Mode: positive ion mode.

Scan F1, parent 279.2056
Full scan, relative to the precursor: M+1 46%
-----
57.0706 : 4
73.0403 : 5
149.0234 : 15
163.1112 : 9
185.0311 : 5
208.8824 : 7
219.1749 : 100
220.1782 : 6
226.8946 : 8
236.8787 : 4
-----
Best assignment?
Low-mass fragments fit 73.0403 C2H5N2O+. Retention 18.0 min. CE 30.

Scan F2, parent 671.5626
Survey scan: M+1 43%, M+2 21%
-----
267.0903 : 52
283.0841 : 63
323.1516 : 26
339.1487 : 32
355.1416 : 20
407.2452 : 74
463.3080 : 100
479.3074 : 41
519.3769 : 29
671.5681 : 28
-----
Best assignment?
Not annotated. Retention 18.0 min. CE 30.

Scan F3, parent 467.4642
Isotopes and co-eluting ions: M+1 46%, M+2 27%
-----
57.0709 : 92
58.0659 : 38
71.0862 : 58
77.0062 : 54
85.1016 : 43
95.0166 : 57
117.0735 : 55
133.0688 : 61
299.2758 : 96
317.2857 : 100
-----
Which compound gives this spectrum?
Low-mass fragments fit 85.1016 C6H13+, 71.0862 C5H11+, 58.0659 C3H8N+. Retention 18.0 min. CE 30.

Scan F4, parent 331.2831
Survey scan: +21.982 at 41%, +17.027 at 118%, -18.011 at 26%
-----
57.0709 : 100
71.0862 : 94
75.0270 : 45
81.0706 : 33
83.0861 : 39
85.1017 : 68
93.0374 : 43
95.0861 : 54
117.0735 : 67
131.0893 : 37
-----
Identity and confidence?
A weak lead: MG 16:0, C19H38O4, [M+H]+. Retention 18.0 min. CE 30.
Annotated peaks: 95.0861 C7H11+; 85.1017 C6H13+; 83.0861 C6H11+; 81.0706 C6H9+; 71.0862 C5H11+; 57.0709 C4H9+

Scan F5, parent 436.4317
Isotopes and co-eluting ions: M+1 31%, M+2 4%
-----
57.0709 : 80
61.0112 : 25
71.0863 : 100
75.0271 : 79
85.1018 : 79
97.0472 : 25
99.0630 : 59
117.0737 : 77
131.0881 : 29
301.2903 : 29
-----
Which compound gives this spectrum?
Low-mass fragments fit 85.1018 C6H13+, 71.0863 C5H11+. Retention 18.0 min. CE 30.

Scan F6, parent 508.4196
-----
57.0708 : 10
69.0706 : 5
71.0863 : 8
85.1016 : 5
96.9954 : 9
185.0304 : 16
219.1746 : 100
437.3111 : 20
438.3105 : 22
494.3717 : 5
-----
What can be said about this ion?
Tentative composition C27H58NO7+. This ion alone may not settle the call. Retention 18.0 min. CE 30.
Annotated peaks: 219.1746 C15H23O+; 85.1016 C6H13+; 71.0863 C5H11+; 69.0706 C5H9+; 57.0708 C4H9+

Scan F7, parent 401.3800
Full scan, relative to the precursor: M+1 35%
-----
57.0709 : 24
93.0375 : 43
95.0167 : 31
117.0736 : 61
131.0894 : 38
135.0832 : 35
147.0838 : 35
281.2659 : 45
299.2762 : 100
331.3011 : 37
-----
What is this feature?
No confident match or formula. Retention 18.0 min. CE 30.

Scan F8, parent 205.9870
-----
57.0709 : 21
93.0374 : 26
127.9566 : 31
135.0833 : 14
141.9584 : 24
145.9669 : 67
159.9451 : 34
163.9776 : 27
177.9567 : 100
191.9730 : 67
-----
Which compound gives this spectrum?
Reads as inorganic or metal-containing ion. Retention 18.0 min. CE 30.

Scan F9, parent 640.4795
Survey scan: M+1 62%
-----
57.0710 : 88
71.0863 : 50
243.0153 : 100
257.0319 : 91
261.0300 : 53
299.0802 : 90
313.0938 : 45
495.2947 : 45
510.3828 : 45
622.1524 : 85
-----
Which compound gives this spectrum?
Low-mass fragments fit 71.0863 C5H11+. Retention 18.0 min. CE 30.

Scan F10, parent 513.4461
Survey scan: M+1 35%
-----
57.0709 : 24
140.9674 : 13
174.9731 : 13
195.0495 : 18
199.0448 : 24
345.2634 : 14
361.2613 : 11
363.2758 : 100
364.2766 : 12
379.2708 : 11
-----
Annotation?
Not annotated. Retention 18.0 min. CE 30.

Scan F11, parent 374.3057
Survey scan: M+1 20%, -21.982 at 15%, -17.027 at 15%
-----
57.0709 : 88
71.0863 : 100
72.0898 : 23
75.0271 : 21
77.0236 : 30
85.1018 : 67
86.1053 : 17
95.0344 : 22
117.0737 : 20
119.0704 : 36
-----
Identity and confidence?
Low-mass fragments fit 119.0704 C5H11O3+, 85.1018 C6H13+, 77.0236 C2H5O3+, 71.0863 C5H11+. Retention 18.0 min. CE 30.

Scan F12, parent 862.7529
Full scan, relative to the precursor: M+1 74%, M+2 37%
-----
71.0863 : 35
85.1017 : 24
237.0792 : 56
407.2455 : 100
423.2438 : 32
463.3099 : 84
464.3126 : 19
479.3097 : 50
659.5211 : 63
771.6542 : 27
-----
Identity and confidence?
Low-mass fragments fit 85.1017 C6H13+, 71.0863 C5H11+. Retention 18.0 min. CE 30.

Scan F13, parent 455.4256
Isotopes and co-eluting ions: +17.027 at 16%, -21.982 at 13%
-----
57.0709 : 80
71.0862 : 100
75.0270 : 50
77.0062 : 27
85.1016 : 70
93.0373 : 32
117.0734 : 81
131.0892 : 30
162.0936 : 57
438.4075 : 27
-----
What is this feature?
Low-mass fragments fit 85.1016 C6H13+, 71.0862 C5H11+. Retention 18.0 min. CE 30.

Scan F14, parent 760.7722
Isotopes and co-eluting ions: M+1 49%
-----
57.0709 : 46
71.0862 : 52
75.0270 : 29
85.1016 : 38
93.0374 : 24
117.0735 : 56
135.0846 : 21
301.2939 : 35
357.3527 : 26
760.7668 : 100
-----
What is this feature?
Low-mass fragments fit 85.1016 C6H13+, 71.0862 C5H11+. Retention 18.0 min. CE 30.

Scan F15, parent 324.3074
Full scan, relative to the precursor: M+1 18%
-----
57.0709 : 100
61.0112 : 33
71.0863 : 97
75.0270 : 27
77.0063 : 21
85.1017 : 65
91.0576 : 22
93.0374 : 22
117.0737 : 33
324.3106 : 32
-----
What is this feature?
Low-mass fragments fit 85.1017 C6H13+, 71.0863 C5H11+. Retention 18.1 min. CE 30.

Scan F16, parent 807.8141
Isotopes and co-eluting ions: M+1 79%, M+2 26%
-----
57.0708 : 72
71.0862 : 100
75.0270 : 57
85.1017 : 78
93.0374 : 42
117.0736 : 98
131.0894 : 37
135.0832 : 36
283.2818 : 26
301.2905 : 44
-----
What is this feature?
Low-mass fragments fit 85.1017 C6H13+, 71.0862 C5H11+. Retention 18.1 min. CE 30.

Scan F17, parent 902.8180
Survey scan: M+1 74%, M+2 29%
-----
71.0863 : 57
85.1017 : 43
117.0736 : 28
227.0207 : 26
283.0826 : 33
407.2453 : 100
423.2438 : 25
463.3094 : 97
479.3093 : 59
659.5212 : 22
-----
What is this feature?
Low-mass fragments fit 85.1017 C6H13+, 71.0863 C5H11+. Retention 18.1 min. CE 30.

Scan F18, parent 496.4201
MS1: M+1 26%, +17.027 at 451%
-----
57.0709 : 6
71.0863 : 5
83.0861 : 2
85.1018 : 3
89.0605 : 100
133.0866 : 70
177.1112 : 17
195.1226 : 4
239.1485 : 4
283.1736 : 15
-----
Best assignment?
C26H58NO7+; most likely C26H54O7 as [M+NH4]+. No structure assigned. Likely class: Organooxygen compounds. Retention 18.1 min. CE 30.
Possible structures for C26H54O7 [M+NH4]+ (probability): 3,6,9,12,15,18-Hexaoxadotriacontan-1-ol, CCCCCCCCCCCCCCOCCOCCOCCOCCOCCOCCO: 30%; CCCCCCCCCCCCC(C)OCCOCCOCCOCCOCCOCCO (in silico): 7%; other: 63%
Annotated peaks: 71.0863 C5H11+; 57.0709 C4H9+

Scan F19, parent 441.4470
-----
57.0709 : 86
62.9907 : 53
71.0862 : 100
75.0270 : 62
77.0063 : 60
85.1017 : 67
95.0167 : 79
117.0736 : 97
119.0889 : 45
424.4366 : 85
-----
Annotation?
Low-mass fragments fit 85.1017 C6H13+, 71.0862 C5H11+. Retention 18.1 min. CE 30.

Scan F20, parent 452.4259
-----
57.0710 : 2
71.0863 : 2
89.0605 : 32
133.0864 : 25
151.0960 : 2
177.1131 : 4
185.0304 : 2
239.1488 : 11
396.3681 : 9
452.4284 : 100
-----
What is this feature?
Low-mass fragments fit 133.0864 C6H13O3+, 89.0605 C4H9O2+, 71.0863 C5H11+. Commonly read as 133.0864 (polyethylene glycol unit), 89.0605 (polyethylene glycol unit), though other structures fit. Retention 18.1 min. CE 30.

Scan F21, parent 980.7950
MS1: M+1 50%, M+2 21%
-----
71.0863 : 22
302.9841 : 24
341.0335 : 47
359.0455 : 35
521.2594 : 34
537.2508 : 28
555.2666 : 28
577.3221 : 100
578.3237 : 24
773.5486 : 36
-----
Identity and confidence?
Low-mass fragments fit 71.0863 C5H11+. Retention 18.1 min. CE 30.

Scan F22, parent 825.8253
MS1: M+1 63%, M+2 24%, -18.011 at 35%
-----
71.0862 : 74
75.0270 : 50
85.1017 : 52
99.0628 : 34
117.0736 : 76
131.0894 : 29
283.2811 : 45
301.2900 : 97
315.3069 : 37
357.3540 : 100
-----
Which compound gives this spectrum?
Low-mass fragments fit 85.1017 C6H13+, 71.0862 C5H11+. Retention 18.1 min. CE 30.

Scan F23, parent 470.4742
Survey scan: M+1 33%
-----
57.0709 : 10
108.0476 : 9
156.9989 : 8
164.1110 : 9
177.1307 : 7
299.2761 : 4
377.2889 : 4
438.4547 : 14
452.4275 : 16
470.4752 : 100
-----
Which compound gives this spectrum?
Not annotated. Retention 18.1 min. CE 30.

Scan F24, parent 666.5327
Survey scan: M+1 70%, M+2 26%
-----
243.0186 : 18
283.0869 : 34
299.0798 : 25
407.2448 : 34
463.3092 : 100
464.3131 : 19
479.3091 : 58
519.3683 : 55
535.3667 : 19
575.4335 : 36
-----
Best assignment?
No annotation. Retention 18.1 min. CE 30.

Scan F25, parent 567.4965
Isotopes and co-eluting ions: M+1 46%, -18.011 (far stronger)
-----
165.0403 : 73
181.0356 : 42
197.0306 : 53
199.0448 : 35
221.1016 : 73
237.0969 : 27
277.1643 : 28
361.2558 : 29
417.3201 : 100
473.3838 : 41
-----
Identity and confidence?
No annotation. Retention 18.1 min. CE 30.

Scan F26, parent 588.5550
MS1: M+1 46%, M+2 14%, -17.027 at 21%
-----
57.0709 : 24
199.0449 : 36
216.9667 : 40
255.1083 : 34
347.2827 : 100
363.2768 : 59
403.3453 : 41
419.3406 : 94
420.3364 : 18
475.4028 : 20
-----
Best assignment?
Not annotated. Retention 18.1 min. CE 30.

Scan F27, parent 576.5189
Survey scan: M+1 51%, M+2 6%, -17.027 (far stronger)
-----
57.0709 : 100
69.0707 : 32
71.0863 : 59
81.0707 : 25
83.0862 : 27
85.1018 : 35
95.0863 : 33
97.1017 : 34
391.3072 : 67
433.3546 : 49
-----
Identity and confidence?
Low-mass fragments fit 97.1017 C7H13+, 95.0863 C7H11+, 85.1018 C6H13+, 83.0862 C6H11+, 81.0707 C6H9+, 71.0863 C5H11+, 69.0707 C5H9+. Retention 18.1 min. CE 30.

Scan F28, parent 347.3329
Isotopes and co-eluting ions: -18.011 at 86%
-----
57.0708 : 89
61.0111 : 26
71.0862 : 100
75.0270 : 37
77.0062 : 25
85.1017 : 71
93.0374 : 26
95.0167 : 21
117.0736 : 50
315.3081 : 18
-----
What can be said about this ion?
Neutral losses: CH4O to 315.3081. Low-mass fragments fit 85.1017 C6H13+, 71.0862 C5H11+. Retention 18.1 min. CE 30.

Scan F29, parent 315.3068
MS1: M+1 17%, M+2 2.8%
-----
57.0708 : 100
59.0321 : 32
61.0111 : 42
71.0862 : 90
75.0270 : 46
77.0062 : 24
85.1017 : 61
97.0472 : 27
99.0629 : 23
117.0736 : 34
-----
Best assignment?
Low-mass fragments fit 85.1017 C6H13+, 71.0862 C5H11+. Retention 18.2 min. CE 30.

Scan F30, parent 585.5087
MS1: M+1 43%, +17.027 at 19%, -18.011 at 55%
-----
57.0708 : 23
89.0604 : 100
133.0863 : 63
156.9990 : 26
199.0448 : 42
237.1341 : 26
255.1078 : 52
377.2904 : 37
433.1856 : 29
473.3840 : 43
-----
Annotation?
Low-mass fragments fit 133.0863 C6H13O3+, 89.0604 C4H9O2+. Commonly read as 133.0863 (polyethylene glycol unit), 89.0604 (polyethylene glycol unit), though other structures fit. Retention 18.2 min. CE 30.

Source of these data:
Species: Homo sapiens
Instrument: Agilent 6545 QTOF
This injection: material: breast cancer cells; strain: MDA-MB-231; extract: 80% methanol; genotype: KDM2B knockdown (shKDM2B); chromatography: Reversed phase; Agilent InfityLab Poroshell 120 SB-C18 (100 x 2.1mm, 2.7um)
Dataset: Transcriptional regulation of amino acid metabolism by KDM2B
